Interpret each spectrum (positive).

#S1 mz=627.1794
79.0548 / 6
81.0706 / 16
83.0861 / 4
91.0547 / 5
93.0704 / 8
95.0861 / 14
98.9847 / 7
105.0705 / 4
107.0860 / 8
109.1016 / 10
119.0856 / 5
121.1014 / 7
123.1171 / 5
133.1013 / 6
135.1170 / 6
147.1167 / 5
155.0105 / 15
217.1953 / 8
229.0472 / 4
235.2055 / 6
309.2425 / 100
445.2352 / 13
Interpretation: By mass alone: 135.1170 C10H15+, 123.1171 C9H15+, 121.1014 C9H13+, 119.0856 C9H11+, 109.1016 C8H13+, 107.0860 C8H11+, 95.0861 C7H11+, 93.0704 C7H9+, 81.0706 C6H9+, 79.0548 C6H7+. Retention time: 9.4 min.

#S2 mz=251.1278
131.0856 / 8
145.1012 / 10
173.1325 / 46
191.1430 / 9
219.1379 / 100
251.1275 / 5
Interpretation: Ion formula C14H19O4+; adduct and structure open. Retention time: 9.6 min.

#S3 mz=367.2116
81.0704 / 24 C6H9+
91.0548 / 19 C7H7+
93.0705 / 26 C7H9+
95.0860 / 25 C7H11+
105.0704 / 20 C8H9+
107.0858 / 26 C8H11+
109.1017 / 34 C8H13+
119.0857 / 27 C9H11+
121.0650 / 100 C8H9O+
121.1013 / 22 C9H13+
129.0911 / 49 C7H13O2+
131.0857 / 20 C10H11+
133.1014 / 25
135.0806 / 42 C9H11O+
137.0962 / 31 C9H13O+
145.1012 / 24
153.0913 / 21 C9H13O2+
163.0753 / 44 C10H11O2+
177.0912 / 26 C11H13O2+
209.1539 / 21 C13H21O2+
210.1574 / 34
307.1278 / 26
Interpretation: Likely formula C20H30O6 ([M+H]+, ion C20H31O6+). (p = 0.72). Retention time: 10.5 min.

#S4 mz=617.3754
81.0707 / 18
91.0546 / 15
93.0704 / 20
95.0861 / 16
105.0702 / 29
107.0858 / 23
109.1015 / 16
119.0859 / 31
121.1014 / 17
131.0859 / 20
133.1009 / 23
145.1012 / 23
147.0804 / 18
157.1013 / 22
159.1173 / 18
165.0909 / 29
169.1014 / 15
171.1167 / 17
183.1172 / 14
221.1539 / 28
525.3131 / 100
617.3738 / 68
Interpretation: By mass alone: 169.1014 C13H13+, 159.1173 C12H15+, 157.1013 C12H13+, 131.0859 C10H11+, 121.1014 C9H13+, 119.0859 C9H11+, 109.1015 C8H13+, 107.0858 C8H11+, 105.0702 C8H9+, 95.0861 C7H11+, 93.0704 C7H9+, 91.0546 C7H7+. Retention time: 10.6 min.

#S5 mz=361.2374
79.0548 / 34 C6H7+
81.0706 / 37 C6H9+
91.0549 / 36 C7H7+
93.0705 / 58 C7H9+
95.0859 / 42 C7H11+
105.0701 / 36 C8H9+
107.0861 / 38 C8H11+
119.0857 / 44 C9H11+
121.1015 / 42 C9H13+
131.0861 / 39 C10H11+
133.1013 / 68
149.0961 / 59 C10H13O+
207.1177 / 41
210.9752 / 100
221.1326 / 48
235.1118 / 64
236.1562 / 52
249.1276 / 54
264.1508 / 59 C19H20O+•
329.2120 / 64 C21H29O3+
333.0670 / 38
361.2423 / 98 C22H33O4+ precursor
Interpretation: Ion formula C22H33O4+; adduct and structure open. (p = 0.99). Retention time: 10.6 min.

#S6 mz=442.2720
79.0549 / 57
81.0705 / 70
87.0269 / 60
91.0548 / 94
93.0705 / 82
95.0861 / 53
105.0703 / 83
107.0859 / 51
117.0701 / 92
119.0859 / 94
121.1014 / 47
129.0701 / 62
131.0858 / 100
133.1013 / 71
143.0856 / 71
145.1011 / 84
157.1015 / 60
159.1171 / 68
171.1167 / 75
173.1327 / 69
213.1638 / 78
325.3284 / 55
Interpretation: By mass alone: 173.1327 C13H17+, 159.1171 C12H15+, 157.1015 C12H13+, 143.0856 C11H11+, 131.0858 C10H11+, 129.0701 C10H9+, 121.1014 C9H13+, 119.0859 C9H11+, 117.0701 C9H9+, 107.0859 C8H11+, 105.0703 C8H9+, 95.0861 C7H11+, 93.0705 C7H9+, 91.0548 C7H7+, 81.0705 C6H9+, 79.0549 C6H7+. Retention time: 10.7 min.

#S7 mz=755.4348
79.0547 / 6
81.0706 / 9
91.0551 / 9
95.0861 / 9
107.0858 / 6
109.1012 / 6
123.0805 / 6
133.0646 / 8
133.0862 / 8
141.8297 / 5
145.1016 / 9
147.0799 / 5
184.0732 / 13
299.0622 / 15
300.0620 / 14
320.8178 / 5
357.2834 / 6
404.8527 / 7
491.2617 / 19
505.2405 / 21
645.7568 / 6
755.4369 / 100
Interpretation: By mass alone: 123.0805 C8H11O+, 109.1012 C8H13+, 107.0858 C8H11+, 95.0861 C7H11+, 81.0706 C6H9+, 79.0547 C6H7+. Retention time: 10.8 min.

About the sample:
Source given for the study: environmental samples
Mass spectrometer: Q Exactive
Preparation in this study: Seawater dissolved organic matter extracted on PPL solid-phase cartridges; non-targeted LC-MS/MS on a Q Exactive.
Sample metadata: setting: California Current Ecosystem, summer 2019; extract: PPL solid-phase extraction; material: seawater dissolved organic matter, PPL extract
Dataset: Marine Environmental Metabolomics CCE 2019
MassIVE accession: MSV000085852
